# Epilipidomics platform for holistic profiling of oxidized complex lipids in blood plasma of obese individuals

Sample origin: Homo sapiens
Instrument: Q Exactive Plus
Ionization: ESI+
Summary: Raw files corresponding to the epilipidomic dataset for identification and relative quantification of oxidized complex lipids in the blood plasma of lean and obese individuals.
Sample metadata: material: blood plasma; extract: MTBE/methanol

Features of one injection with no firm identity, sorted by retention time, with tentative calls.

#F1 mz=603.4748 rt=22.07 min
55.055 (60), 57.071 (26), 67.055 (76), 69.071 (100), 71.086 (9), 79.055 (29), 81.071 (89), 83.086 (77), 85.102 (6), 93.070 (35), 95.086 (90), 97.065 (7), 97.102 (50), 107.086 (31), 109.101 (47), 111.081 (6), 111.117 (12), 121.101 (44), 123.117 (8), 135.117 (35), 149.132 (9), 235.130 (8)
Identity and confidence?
Formula candidates: C34H68O6P+, score 0.47. Fragments with one fitting formula: 123.117 C9H15+, 121.101 C9H13+, 111.117 C8H15+, 111.081 C7H11O+, 109.101 C8H13+, 107.086 C8H11+, 97.102 C7H13+, 97.065 C6H9O+, 95.086 C7H11+, 93.070 C7H9+, 85.102 C6H13+, 83.086 C6H11+, 81.071 C6H9+, 79.055 C6H7+, 71.086 C5H11+, 69.071 C5H9+.

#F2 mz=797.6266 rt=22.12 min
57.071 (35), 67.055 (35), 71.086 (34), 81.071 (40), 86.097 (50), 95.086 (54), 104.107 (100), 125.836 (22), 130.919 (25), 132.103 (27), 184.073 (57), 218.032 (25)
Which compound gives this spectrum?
Fragments with one fitting formula: 132.103 C6H14NO2+, 104.107 C5H14NO+, 95.086 C7H11+, 86.097 C5H12N+, 81.071 C6H9+, 71.086 C5H11+, 67.055 C5H7+.

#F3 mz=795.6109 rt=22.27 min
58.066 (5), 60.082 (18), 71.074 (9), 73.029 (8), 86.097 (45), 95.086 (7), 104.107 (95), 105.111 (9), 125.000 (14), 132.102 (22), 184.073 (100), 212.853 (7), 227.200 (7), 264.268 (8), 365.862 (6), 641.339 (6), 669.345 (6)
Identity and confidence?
Fragments with one fitting formula: 132.102 C6H14NO2+, 104.107 C5H14NO+, 95.086 C7H11+, 86.097 C5H12N+.

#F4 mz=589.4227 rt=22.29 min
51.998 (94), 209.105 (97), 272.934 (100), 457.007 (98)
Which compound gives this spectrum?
Tentative composition C32H62O7P+. This scan alone may not settle the call.

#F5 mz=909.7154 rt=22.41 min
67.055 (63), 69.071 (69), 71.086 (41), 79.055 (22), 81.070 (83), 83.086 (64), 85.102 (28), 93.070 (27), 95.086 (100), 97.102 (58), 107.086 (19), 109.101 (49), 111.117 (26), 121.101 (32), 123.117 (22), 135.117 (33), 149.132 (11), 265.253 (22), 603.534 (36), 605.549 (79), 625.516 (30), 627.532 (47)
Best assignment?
Fragments with one fitting formula: 123.117 C9H15+, 111.117 C8H15+, 109.101 C8H13+, 107.086 C8H11+, 97.102 C7H13+, 95.086 C7H11+, 93.070 C7H9+, 85.102 C6H13+, 83.086 C6H11+, 81.070 C6H9+, 79.055 C6H7+, 71.086 C5H11+, 69.071 C5H9+.

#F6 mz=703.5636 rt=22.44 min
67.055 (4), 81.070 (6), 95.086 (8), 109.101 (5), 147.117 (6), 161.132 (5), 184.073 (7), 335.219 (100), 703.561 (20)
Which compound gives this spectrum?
Tentative composition C45H76NaO4+.

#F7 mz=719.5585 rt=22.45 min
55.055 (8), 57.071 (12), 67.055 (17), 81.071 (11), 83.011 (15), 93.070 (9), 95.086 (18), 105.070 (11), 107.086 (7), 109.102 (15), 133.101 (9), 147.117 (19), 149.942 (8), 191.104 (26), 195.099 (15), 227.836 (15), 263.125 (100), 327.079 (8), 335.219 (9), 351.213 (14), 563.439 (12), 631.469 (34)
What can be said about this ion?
Tentative composition C45H76NaO5+.

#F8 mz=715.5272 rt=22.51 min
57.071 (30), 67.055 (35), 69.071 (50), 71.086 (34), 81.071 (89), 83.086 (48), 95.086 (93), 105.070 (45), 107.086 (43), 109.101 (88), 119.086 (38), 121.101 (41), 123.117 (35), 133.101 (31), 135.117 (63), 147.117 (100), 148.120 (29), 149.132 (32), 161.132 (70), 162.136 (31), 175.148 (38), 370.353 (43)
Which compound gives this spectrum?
Fragments with one fitting formula: 133.101 C10H13+, 123.117 C9H15+, 121.101 C9H13+, 119.086 C9H11+, 109.101 C8H13+, 107.086 C8H11+, 105.070 C8H9+, 95.086 C7H11+, 83.086 C6H11+, 81.071 C6H9+.

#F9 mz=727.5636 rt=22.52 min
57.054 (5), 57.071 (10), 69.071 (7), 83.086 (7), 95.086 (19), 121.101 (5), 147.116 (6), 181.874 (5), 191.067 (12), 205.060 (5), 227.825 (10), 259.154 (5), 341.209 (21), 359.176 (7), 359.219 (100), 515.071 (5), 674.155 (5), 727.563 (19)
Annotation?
Fragments with one fitting formula: 95.086 C7H11+, 83.086 C6H11+.

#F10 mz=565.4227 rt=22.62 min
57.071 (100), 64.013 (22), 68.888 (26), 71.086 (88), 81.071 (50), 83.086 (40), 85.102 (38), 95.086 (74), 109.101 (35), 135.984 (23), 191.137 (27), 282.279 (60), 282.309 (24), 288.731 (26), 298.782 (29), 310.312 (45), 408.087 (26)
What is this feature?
Fragments with one fitting formula: 109.101 C8H13+, 95.086 C7H11+, 85.102 C6H13+, 83.086 C6H11+, 81.071 C6H9+.

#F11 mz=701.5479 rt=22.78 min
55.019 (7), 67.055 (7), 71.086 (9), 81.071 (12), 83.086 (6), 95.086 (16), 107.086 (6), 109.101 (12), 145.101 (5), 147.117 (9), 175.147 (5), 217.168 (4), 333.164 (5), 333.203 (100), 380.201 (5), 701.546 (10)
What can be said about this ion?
Tentative composition C45H74NaO4+.

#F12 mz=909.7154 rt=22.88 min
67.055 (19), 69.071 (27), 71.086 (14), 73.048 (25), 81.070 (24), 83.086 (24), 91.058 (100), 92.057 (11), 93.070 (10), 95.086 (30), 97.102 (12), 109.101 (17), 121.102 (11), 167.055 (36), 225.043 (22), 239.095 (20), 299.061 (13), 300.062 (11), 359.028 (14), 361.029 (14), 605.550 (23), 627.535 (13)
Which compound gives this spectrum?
Fragments with one fitting formula: 121.102 C9H13+, 109.101 C8H13+, 97.102 C7H13+, 95.086 C7H11+, 93.070 C7H9+, 83.086 C6H11+, 81.070 C6H9+, 71.086 C5H11+.

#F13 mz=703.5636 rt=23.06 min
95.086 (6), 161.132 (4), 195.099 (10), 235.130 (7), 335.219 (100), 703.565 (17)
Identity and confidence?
Tentative composition C45H76NaO4+.

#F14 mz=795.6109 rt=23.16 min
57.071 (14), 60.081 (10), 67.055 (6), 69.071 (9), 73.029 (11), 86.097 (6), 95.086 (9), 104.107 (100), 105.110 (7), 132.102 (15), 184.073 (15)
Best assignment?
Fragments with one fitting formula: 104.107 C5H14NO+, 95.086 C7H11+, 86.097 C5H12N+, 73.029 C3H5O2+, 60.081 C3H10N+.

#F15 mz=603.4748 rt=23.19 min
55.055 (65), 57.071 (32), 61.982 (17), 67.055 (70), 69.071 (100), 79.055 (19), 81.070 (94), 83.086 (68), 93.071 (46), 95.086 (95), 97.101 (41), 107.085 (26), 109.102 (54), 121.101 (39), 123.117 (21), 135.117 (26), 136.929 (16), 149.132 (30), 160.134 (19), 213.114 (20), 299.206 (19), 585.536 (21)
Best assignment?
Fragments with one fitting formula: 160.134 C8H18NO2+, 123.117 C9H15+, 121.101 C9H13+, 109.102 C8H13+, 97.101 C7H13+, 95.086 C7H11+, 93.071 C7H9+, 83.086 C6H11+, 81.070 C6H9+, 79.055 C6H7+, 69.071 C5H9+.

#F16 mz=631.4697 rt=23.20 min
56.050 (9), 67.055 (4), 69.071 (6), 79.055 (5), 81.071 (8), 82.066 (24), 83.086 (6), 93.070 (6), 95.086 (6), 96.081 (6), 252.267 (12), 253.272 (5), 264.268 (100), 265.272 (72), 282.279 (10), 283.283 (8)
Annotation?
Fragments with one fitting formula: 96.081 C6H10N+, 95.086 C7H11+, 93.070 C7H9+, 83.086 C6H11+, 82.066 C5H8N+, 81.071 C6H9+, 79.055 C6H7+, 69.071 C5H9+.

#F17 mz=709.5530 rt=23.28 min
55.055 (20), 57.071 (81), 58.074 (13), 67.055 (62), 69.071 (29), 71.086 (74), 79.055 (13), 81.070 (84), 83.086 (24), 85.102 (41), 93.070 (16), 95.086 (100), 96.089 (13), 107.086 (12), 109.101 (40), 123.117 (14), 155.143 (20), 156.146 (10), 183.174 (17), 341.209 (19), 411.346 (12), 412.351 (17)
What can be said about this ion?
Fragments with one fitting formula: 123.117 C9H15+, 109.101 C8H13+, 107.086 C8H11+, 95.086 C7H11+, 93.070 C7H9+, 85.102 C6H13+, 83.086 C6H11+, 81.070 C6H9+, 79.055 C6H7+, 71.086 C5H11+.

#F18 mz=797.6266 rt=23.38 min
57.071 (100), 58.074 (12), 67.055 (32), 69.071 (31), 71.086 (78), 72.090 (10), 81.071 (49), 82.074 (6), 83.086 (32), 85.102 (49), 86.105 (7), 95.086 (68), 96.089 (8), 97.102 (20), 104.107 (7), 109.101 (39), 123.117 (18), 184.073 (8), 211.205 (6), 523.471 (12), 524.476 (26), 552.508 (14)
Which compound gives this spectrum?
Fragments with one fitting formula: 123.117 C9H15+, 109.101 C8H13+, 104.107 C5H14NO+, 97.102 C7H13+, 95.086 C7H11+, 85.102 C6H13+, 83.086 C6H11+, 81.071 C6H9+, 71.086 C5H11+, 69.071 C5H9+.

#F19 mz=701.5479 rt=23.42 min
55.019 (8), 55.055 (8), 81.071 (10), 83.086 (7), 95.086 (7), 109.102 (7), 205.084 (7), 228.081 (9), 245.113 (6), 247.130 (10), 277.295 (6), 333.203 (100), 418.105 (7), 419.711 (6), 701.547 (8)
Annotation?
Fragments with one fitting formula: 109.102 C8H13+, 95.086 C7H11+, 83.086 C6H11+, 81.071 C6H9+.

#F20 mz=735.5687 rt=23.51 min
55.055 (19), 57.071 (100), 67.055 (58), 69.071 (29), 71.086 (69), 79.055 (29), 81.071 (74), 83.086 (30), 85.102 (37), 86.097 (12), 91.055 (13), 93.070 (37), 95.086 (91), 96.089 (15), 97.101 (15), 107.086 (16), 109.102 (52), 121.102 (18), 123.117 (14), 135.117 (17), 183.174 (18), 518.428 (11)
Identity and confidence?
Fragments with one fitting formula: 123.117 C9H15+, 121.102 C9H13+, 109.102 C8H13+, 107.086 C8H11+, 97.101 C7H13+, 95.086 C7H11+, 93.070 C7H9+, 91.055 C7H7+, 86.097 C5H12N+, 85.102 C6H13+, 83.086 C6H11+, 81.071 C6H9+, 79.055 C6H7+, 71.086 C5H11+, 69.071 C5H9+, 67.055 C5H7+.

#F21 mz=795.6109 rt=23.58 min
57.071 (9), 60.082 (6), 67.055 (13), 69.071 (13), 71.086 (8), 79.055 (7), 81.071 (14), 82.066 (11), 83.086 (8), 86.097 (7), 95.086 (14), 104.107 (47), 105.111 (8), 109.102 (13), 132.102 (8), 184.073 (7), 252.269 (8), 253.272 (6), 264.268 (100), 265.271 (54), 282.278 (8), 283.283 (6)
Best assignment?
Fragments with one fitting formula: 132.102 C6H14NO2+, 109.102 C8H13+, 104.107 C5H14NO+, 95.086 C7H11+, 86.097 C5H12N+, 83.086 C6H11+, 82.066 C5H8N+, 81.071 C6H9+, 79.055 C6H7+.

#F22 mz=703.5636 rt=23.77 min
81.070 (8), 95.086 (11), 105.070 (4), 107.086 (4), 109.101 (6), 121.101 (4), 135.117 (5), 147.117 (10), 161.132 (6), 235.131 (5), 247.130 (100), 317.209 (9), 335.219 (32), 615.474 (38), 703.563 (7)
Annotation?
Tentative composition C45H76NaO4+.
